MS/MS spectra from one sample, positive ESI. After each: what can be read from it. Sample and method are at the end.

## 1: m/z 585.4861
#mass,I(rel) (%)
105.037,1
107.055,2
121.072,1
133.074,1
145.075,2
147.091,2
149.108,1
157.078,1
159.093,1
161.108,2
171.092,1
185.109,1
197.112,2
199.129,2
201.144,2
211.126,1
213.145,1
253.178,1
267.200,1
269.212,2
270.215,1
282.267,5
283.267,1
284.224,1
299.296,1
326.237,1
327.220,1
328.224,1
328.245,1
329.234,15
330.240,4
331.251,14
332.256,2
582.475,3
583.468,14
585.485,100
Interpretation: Low-mass fragments fit 171.092 C11H11N2+, 161.108 C10H13N2+, 149.108 C9H13N2+. tR 11.2 min.

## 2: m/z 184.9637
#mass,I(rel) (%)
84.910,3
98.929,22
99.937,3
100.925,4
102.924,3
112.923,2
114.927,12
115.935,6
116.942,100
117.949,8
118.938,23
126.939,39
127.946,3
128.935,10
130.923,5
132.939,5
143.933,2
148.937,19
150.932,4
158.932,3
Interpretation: Likely inorganic or metal-containing ion. tR 12.3 min.

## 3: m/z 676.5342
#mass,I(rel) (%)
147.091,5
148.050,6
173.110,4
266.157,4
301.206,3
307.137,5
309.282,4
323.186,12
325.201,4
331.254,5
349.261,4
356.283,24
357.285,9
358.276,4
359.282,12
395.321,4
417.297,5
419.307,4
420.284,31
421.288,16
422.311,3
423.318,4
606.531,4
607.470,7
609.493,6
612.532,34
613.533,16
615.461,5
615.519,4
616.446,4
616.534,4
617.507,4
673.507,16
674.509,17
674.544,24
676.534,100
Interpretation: Low-mass fragments fit 148.050 C7H6N3O+. tR 11.2 min.

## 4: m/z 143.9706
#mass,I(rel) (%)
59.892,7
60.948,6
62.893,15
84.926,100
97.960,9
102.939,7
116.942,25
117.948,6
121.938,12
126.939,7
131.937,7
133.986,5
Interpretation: Likely inorganic or metal-containing ion. tR 12.3 min.

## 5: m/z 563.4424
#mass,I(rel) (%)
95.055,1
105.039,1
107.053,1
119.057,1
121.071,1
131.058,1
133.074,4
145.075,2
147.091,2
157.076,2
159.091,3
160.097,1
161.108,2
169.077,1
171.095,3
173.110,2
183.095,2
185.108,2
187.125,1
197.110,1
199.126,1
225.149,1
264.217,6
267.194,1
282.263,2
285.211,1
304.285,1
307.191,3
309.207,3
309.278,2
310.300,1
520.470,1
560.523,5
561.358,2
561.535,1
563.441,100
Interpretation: Low-mass fragments fit 161.108 C10H13N2+, 157.076 C10H9N2+. tR 11.4 min.

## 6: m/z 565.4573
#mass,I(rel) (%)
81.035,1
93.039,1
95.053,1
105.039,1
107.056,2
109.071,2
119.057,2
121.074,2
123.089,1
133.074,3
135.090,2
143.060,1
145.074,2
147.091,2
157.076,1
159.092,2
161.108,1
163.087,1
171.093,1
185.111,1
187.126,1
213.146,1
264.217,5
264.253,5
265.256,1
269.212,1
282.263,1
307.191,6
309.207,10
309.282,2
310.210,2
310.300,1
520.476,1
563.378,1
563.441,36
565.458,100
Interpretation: Formula candidates: C33H61N2O5+ (48% of fragment height). tR 11.3 min.

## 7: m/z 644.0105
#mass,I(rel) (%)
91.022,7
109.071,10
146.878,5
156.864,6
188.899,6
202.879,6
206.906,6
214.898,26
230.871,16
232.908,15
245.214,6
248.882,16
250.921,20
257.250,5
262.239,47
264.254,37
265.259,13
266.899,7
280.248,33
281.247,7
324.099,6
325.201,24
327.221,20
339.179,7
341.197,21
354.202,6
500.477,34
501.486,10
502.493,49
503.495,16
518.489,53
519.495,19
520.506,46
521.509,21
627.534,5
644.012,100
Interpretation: Likely inorganic or metal-containing ion. A better scan would help confirm this. tR 12.4 min.

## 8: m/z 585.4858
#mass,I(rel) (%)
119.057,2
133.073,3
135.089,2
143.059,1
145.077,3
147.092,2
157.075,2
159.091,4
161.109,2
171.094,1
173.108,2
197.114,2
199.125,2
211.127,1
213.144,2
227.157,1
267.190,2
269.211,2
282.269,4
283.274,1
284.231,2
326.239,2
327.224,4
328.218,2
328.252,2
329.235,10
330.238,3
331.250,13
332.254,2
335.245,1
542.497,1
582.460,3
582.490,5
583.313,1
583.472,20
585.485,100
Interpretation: Low-mass fragments fit 173.108 C11H13N2+. tR 11.3 min.

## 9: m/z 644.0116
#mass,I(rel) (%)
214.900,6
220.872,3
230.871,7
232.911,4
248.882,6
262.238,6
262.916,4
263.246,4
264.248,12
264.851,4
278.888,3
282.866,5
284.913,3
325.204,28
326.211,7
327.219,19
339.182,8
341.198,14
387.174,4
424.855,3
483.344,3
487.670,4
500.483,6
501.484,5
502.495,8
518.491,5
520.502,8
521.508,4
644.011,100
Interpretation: Likely inorganic or metal-containing ion. A better scan would help confirm this. tR 12.5 min.

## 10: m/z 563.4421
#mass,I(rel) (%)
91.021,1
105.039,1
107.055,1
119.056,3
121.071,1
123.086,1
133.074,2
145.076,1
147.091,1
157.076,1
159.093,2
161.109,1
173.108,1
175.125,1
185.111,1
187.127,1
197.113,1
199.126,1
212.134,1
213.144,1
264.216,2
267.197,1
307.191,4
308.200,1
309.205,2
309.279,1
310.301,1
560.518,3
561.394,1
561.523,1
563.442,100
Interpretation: Low-mass fragments fit 157.076 C10H9N2+, 145.076 C9H9N2+. tR 11.4 min.

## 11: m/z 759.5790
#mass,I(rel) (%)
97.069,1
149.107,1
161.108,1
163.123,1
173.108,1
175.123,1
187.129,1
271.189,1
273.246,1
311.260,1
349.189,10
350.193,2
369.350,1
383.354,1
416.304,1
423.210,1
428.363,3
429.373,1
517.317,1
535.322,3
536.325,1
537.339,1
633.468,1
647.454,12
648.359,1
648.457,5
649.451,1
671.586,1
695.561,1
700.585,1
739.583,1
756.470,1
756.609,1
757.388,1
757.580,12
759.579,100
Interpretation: Low-mass fragments fit 163.123 C10H15N2+, 161.108 C10H13N2+. tR 12.0 min.

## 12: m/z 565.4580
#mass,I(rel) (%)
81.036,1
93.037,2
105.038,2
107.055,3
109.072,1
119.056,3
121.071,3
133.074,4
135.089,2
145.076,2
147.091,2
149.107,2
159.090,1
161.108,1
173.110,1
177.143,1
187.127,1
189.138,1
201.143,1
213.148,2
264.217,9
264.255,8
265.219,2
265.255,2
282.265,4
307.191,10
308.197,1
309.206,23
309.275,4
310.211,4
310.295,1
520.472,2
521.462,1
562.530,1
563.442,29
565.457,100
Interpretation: Formula candidates: C33H61N2O5+ (58% of fragment height). Low-mass fragments fit 149.107 C9H13N2+, 145.076 C9H9N2+. tR 11.3 min.

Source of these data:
Source: Sarcophyton glaucum
Mass spectrometer: maXis
Study design: Soft coral Sarcophyton colonies were collected at many reef sites and extracted for untargeted LC-MS/MS metabolomics. The design allows comparison of chemistry between two species and between genetic clades of S. glaucum.
Extract: dichloromethane-methanol (1:1)
Genotype: clade F
Latitude and longitude as deposited: 7.27 N, 134.53 E
Material: soft coral tissue, dried
Method: C18 reverse phase, ESI positive, maXis
Data set: Sarcophyton coral samples from Palau
Accession: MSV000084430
